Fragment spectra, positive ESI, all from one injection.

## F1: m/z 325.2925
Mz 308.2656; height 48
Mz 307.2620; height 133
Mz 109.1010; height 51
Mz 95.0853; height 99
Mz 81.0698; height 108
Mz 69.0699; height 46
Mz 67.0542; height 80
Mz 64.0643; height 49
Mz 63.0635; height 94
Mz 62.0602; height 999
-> Probably NAE 18:2, C20H37NO2, as [M+H]+. The selected precursor is its M+1 isotope peak. Estimated probability 0.77. RT 6.7 min.

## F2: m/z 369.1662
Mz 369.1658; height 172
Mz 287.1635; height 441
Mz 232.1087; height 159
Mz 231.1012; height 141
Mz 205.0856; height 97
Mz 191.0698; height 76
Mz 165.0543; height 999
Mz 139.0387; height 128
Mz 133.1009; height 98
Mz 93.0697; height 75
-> Likely formula C20H26O5 ([M+Na]+, ion C20H26NaO5+). Estimated probability 0.79. RT 6.7 min.
Peak assignments: 369.1658 C20H26NaO5+ (precursor) | 287.1635 C18H23O3+ | 232.1087 C14H16O3+• | 231.1012 C14H15O3+ | 205.0856 C12H13O3+ | 191.0698 C11H11O3+ | 165.0543 C9H9O3+ | 139.0387 C7H7O3+ | 93.0697 C7H9+
Structure candidates for C20H26O5 [M+Na]+, most likely first: COc1cc(C2C(C)C=CC3CCCCC32)oc(=O)c1COC(C)=O (in silico): 9% | CC=CC=CCCCCC=Cc1cc(OC)c(COC(C)=O)c(=O)o1 (in silico): 3% | other: 88%

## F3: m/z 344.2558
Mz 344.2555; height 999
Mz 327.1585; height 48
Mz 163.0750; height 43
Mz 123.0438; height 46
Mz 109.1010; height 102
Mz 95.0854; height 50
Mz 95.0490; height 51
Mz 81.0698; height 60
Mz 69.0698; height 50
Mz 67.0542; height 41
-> Tentatively the lipid NAE 18:3 (C20H35NO2, [M+Na]+). This ion alone may not settle the call. Estimated probability 0.66. RT 6.7 min.
Peak assignments: 344.2555 C20H35NNaO2+ (precursor) | 163.0750 C10H11O2+ | 123.0438 C7H7O2+ | 109.1010 C8H13+ | 95.0854 C7H11+ | 95.0490 C6H7O+ | 81.0698 C6H9+ | 69.0698 C5H9+ | 67.0542 C5H7+

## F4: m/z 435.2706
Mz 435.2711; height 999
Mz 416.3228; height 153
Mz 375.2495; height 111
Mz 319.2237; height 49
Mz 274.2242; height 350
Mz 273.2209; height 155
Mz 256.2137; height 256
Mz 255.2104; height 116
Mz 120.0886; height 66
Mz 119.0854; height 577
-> Composition C23H40NaO6+; not identified further. A better scan would help confirm this. RT 6.8 min.

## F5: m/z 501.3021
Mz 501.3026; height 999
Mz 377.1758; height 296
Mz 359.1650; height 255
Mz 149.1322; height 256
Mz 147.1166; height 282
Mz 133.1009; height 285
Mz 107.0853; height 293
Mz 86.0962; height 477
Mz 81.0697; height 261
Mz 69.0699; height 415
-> Small ions: 149.1322 C11H17+, 107.0853 C8H11+, 86.0962 C5H12N+, 81.0697 C6H9+, 69.0699 C5H9+. No formula scored well. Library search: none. RT 6.8 min.

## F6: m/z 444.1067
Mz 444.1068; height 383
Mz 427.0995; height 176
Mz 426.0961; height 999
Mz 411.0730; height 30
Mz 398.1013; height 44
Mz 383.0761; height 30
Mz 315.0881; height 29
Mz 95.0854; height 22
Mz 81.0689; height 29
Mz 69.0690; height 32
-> Likely formula C25H17NO7 ([M+H]+, ion C25H18NO7+). Estimated probability 0.74. RT 6.8 min.
Peak assignments: 444.1068 C25H18NO7+ (precursor) | 426.0961 C25H16NO6+ | 398.1013 C24H16NO5+
Structure candidates for C25H17NO7 [M+H]+, most likely first: COc1ccc2c3c(n(-c4ccc(O)c(C(=O)O)c4)c(=O)c2c1OC)-c1ccccc1C3=O: 35% | other: 65%

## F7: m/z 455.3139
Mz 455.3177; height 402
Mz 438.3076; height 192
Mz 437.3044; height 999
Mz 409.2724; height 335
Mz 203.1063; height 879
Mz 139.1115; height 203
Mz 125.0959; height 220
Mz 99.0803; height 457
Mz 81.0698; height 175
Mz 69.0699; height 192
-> Best ion formula, uncertain: C29H43O4+. A better scan would help confirm this. Estimated probability 0.90. RT 6.8 min.
Peak assignments: 455.3177 C29H43O4+ (precursor) | 437.3044 C29H41O3+ | 409.2724 C27H37O3+ | 203.1063 C13H15O2+ | 139.1115 C9H15O+ | 125.0959 C8H13O+ | 99.0803 C6H11O+ | 81.0698 C6H9+ | 69.0699 C5H9+

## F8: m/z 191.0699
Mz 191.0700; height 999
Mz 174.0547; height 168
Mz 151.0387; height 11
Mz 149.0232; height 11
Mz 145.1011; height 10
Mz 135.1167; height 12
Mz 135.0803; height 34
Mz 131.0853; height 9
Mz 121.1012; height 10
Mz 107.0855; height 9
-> Reads as calcium adduct ion (CaC5H15N2O3+). Estimated probability 0.57. RT 6.8 min.

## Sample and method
Source: Alternaria
Instrument: Q Exactive
Time: 3 weeks
Material: fungal culture extract
Method: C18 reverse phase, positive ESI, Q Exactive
Extract: ethyl acetate
Project: Chemical and Genetic Fungal Diversity
